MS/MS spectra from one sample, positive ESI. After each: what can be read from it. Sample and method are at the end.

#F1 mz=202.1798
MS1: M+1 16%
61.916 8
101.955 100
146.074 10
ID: Ion formula probably C11H24NO2+. Some main peaks are unassigned, so the spectrum may be mixed. Retention time: 826 s. CE 35.

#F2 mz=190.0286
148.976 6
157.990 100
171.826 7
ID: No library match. Ranked ion formulas (unconfirmed): C5H8N3O3S+, score 0.16. The spectrum may be mixed. Retention time: 835 s. CE 35.

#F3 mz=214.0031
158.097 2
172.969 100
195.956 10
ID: Reads as inorganic or metal-containing ion. Confidence 0.65. Retention time: 853 s. CE 35.

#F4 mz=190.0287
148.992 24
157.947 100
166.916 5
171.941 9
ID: Reads as inorganic or metal-containing ion. Confidence 0.65. The spectrum may be mixed. Retention time: 860 s. CE 35.

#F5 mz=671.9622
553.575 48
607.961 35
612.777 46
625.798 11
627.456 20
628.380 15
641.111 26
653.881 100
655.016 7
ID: Reads as inorganic or metal-containing ion. Confidence 0.65. Retention time: 876 s. CE 35.

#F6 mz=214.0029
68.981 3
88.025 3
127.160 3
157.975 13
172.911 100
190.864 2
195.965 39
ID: Reads as inorganic or metal-containing ion. Confidence 0.65. Retention time: 905 s. CE 35.

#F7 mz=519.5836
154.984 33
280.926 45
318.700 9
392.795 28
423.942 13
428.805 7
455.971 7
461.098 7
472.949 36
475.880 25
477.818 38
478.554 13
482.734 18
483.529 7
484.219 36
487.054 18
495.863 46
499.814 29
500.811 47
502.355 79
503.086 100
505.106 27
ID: Reads as inorganic or metal-containing ion. Confidence 0.65. The spectrum may be mixed. Retention time: 914 s. CE 35.

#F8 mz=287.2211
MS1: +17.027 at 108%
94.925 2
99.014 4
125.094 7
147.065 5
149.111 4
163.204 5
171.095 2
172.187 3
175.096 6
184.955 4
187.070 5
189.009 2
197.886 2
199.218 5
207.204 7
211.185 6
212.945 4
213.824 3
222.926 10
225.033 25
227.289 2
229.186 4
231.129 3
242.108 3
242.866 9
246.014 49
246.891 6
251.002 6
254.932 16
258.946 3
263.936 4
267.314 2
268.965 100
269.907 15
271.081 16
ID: Ion formula probably C16H31O4+. A better scan would help confirm this. Some main peaks are unassigned, so the spectrum may be mixed. Retention time: 916 s. CE 35.

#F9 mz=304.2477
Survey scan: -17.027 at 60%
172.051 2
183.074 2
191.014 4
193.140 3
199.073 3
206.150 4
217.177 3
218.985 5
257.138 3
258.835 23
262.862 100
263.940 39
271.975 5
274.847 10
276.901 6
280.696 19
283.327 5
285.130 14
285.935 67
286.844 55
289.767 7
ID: Ion formula probably C16H34NO4+. This ion alone may not settle the call. Some main peaks are unassigned, so the spectrum may be mixed. Retention time: 930 s. CE 35.

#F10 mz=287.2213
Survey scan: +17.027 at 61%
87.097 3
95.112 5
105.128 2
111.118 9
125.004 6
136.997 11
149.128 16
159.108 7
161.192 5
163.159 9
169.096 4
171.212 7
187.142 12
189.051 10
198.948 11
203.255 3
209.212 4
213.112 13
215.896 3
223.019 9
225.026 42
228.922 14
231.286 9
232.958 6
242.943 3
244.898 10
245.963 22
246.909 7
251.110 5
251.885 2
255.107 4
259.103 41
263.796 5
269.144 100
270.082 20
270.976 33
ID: Ion formula probably C16H31O4+. Some main peaks are unassigned, so the spectrum may be mixed. Retention time: 978 s. CE 35.

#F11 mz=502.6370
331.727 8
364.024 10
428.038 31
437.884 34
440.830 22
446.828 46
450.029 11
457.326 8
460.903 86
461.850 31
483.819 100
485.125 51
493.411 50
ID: Reads as inorganic or metal-containing ion. Confidence 0.65. The spectrum may be mixed. Retention time: 983 s. CE 35.

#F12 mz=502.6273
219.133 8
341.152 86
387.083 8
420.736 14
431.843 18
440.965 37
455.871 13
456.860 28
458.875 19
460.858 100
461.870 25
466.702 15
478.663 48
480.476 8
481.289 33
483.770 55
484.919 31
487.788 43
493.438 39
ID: Reads as inorganic or metal-containing ion. Confidence 0.65. The spectrum may be mixed. Retention time: 1000 s. CE 35.

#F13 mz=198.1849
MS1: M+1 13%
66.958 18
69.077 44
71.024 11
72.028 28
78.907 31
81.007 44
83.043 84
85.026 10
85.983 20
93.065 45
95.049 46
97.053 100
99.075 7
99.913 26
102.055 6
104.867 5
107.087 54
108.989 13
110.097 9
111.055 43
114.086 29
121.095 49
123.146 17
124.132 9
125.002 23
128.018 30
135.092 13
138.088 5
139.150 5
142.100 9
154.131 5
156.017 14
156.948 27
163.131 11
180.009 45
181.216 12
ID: Ion formula probably C12H24NO+. Some main peaks are unassigned, so the spectrum may be mixed. Retention time: 1011 s. CE 35.

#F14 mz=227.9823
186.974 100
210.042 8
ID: Reads as inorganic or metal-containing ion. Confidence 0.65. Retention time: 1045 s. CE 35.

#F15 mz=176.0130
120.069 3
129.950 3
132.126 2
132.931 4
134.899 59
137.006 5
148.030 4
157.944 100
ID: Reads as inorganic or metal-containing ion. Confidence 0.65. Retention time: 1091 s. CE 35.

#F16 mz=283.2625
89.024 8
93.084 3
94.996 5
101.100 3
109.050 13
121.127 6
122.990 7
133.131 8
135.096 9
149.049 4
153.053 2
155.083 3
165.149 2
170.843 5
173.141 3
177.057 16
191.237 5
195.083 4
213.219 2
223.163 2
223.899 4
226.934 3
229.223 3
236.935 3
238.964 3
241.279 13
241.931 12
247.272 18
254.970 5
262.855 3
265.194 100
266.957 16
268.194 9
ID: Ion formula probably C18H35O2+. A better scan would help confirm this. Some main peaks are unassigned, so the spectrum may be mixed. Retention time: 1111 s. CE 35.

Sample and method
Acquired on: LTQ-FT (Thermo Fisher Scientific)
Sample metadata: a blank or control run
Title: LC-MS analysis of parsley
